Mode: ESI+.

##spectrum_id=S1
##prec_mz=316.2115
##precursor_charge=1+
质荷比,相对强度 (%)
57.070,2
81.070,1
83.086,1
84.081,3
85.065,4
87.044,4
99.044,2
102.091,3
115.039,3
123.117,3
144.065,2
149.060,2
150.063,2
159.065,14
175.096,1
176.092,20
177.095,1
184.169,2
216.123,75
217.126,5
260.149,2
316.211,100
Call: Tentatively COC(=O)CCC(=O)OCCN1C(C)(C)CC(O)CC1(C)C (C16H29NO5, [M+H]+). Estimated probability 0.65. Elutes at 79 s.
Ranked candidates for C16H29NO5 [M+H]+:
  COC(=O)CCC(=O)OCCN1C(C)(C)CC(O)CC1(C)C, p=65%
  C=C(CC(=O)OC)OOCCN1C(C)(C)CC(O)CC1(C)C, p=6%
  COC(=O)CCC(=O)OCCN1C(C)(C)CCC(O)C1(C)C, p=3%
  none of these, p=26%

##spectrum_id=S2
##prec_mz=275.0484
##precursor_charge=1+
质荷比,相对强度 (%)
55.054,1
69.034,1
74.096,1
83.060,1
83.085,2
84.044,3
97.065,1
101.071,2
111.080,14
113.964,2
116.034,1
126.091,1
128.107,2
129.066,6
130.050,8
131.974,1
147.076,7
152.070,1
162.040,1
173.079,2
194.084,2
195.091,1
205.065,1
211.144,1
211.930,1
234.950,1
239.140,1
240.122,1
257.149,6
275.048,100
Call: Main product ions: 131.974 C3H2NO3S+, 113.964 C3NO2S+, 84.044 C4H6NO+. Tentative composition C13H11N2O3S+. Elutes at 80 s.

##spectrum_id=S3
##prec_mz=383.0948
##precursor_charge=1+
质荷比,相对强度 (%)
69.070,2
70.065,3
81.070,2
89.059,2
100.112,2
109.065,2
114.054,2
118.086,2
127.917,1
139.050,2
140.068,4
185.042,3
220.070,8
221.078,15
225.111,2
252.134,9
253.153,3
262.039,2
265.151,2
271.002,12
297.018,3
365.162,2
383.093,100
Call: Small ions: 139.050 C6H7N2O2+, 118.086 C5H12NO2+, 114.054 C5H8NO2+, 70.065 C4H8N+, 69.070 C5H9+. Elutes at 83 s.

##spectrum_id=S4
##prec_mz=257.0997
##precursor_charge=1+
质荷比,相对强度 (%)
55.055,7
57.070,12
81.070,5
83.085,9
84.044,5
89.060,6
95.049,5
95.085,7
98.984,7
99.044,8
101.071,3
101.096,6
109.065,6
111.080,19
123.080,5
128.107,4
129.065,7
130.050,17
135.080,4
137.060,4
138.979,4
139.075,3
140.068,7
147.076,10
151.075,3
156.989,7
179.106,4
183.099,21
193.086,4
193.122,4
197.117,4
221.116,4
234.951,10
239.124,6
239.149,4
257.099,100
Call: Neutral losses: C2H2O3 to 183.099. Tentative composition C10H18NaO6+. Another ion of the same compound would help confirm this. Estimated probability 0.77. Elutes at 84 s.

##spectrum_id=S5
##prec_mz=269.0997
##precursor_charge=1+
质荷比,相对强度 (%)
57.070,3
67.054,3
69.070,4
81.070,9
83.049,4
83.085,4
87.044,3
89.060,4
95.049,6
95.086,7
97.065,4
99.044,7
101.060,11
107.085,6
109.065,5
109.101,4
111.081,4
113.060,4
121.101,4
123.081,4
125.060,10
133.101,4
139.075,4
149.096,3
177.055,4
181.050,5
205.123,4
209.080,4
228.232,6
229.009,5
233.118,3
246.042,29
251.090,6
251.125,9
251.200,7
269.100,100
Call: Neutral losses: H2O to 251.090, C2H4O2 to 209.080. Ion formula C11H18NaO6+; adduct and structure open. Another ion of the same compound would help confirm this. Estimated probability 0.97. Elutes at 84 s.

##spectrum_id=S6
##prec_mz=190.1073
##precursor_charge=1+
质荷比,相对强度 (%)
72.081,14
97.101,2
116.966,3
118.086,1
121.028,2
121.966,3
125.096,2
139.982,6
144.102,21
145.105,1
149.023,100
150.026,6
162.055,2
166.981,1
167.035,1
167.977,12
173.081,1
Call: Neutral losses: CH2O2 to 144.102. Ion formula C8H16NO4+; adduct and structure open. Some main peaks are unassigned, so the spectrum may be mixed. Elutes at 85 s.

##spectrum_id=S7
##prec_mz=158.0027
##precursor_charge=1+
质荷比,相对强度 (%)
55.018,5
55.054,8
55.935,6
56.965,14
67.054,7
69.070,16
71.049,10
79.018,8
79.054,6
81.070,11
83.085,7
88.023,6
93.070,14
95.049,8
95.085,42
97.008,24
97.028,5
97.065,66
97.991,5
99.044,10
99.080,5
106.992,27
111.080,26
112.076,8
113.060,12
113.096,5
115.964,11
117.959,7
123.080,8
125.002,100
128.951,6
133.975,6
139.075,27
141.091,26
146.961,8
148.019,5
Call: Small ions: 79.018 C5H3O+, 55.018 C3H3O+. Elutes at 85 s.

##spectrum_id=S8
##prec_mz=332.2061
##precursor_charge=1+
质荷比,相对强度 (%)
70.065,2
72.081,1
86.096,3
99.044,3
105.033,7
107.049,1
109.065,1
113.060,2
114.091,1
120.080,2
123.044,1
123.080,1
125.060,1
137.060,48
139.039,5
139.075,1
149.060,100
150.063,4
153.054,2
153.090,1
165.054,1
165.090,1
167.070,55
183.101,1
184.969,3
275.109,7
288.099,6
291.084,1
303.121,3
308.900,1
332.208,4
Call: C16H30NO6+; most likely C16H26O6 as [M+NH4]+. No structure assigned. A better scan would help confirm this. Estimated probability 0.71. Elutes at 86 s.

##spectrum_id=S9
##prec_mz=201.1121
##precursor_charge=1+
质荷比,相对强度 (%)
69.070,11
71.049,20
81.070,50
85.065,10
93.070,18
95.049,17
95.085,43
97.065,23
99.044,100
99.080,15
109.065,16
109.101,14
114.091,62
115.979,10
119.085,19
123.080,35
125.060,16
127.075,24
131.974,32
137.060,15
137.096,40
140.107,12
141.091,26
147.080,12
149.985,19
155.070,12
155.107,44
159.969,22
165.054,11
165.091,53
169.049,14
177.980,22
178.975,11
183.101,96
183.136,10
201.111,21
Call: Neutral losses: H2O to 183.101, 2 H2O to 165.091, CH2O2 to 155.107, CH2O2 + H2O to 137.096. Main product ions: 183.101 C10H15O3+, 99.044 C5H7O2+. C10H17O4+; most likely C10H16O4 as [M+H]+. No structure assigned. Estimated probability 0.87. Elutes at 86 s.
Ranked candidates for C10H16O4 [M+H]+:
  6,9-dioxo-decanoic acid, CC(=O)CCC(=O)CCCCC(=O)O, p=31%
  none of these, p=69%

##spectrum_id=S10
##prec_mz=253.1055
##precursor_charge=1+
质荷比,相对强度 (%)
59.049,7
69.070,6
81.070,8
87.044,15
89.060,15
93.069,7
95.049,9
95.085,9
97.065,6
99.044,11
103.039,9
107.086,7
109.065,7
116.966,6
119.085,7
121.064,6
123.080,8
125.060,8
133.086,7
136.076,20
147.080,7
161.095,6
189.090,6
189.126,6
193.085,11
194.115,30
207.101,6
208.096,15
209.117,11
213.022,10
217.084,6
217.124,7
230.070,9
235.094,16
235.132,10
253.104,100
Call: Neutral losses: H2O to 235.094, CH2O2 to 207.101, C2H4O2 to 193.085, CH2O2 + H2O to 189.090. Tentative composition C11H18NaO5+. A better scan would help confirm this. Estimated probability 0.58. Elutes at 86 s.

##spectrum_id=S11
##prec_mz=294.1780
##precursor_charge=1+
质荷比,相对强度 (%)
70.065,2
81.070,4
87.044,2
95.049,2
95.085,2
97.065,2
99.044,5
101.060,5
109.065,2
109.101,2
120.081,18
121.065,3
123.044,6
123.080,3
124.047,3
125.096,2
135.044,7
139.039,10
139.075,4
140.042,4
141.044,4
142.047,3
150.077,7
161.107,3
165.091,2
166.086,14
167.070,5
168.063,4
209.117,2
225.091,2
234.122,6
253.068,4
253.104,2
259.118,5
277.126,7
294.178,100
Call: Small ions: 123.080 C8H11O+, 101.060 C5H9O2+, 99.044 C5H7O2+, 95.049 C6H7O+, 81.070 C6H9+. Elutes at 86 s.

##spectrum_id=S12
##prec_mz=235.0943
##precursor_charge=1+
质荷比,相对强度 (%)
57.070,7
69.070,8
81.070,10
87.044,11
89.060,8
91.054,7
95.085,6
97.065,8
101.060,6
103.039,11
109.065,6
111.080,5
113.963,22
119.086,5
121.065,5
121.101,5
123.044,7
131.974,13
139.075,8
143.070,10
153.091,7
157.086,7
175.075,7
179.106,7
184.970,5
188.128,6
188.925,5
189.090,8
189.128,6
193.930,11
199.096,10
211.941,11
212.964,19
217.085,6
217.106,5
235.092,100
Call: Neutral losses: H2O to 217.085. Small ions: 143.070 C7H11O3+, 139.075 C8H11O2+, 103.039 C4H7O3+, 87.044 C4H7O2+, 81.070 C6H9+. Elutes at 87 s.

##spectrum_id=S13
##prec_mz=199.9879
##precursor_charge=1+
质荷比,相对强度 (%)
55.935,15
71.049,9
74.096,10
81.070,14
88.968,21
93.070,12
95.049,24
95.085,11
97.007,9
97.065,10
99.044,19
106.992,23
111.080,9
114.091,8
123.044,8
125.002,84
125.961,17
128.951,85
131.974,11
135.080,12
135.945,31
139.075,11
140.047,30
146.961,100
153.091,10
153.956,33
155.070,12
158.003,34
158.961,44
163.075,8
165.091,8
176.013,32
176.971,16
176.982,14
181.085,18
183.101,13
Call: Probably not a sample metabolite as such: iron adduct ion, FeC5H8N2O3+. Estimated probability 0.95. Elutes at 90 s.

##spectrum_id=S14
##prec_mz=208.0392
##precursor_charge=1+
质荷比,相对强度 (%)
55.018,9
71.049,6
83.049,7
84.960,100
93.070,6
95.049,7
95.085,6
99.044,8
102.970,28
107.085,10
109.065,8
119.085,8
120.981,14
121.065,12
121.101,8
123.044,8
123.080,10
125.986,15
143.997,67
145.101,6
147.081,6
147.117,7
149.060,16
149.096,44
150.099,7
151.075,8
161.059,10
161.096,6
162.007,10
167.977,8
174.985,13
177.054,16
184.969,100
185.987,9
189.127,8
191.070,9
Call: Small ions: 71.049 C4H7O+, 55.018 C3H3O+. Elutes at 90 s.

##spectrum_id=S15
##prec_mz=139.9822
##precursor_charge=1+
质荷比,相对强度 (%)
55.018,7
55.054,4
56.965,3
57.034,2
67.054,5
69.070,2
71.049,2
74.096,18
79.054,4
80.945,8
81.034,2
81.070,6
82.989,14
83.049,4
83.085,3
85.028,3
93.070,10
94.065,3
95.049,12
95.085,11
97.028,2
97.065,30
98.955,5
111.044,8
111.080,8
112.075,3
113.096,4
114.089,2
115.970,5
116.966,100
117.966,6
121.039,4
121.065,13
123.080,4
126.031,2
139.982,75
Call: Unknown. Elutes at 90 s.

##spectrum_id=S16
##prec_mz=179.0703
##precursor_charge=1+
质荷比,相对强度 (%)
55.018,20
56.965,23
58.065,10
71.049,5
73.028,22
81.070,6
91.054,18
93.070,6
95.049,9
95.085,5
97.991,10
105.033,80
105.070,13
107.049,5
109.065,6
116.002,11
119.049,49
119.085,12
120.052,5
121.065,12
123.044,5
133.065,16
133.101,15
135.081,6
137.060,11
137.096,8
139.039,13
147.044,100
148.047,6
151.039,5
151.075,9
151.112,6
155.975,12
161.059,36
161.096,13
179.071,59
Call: Neutral losses: H2O to 161.059, CH4O to 147.044, CH2O2 to 133.065, C2H4O2 to 119.049. C10H11O3+; most likely C10H10O3 as [M+H]+. No structure assigned. Estimated probability 0.81. Elutes at 90 s.

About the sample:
Instrument: Q Exactive
Study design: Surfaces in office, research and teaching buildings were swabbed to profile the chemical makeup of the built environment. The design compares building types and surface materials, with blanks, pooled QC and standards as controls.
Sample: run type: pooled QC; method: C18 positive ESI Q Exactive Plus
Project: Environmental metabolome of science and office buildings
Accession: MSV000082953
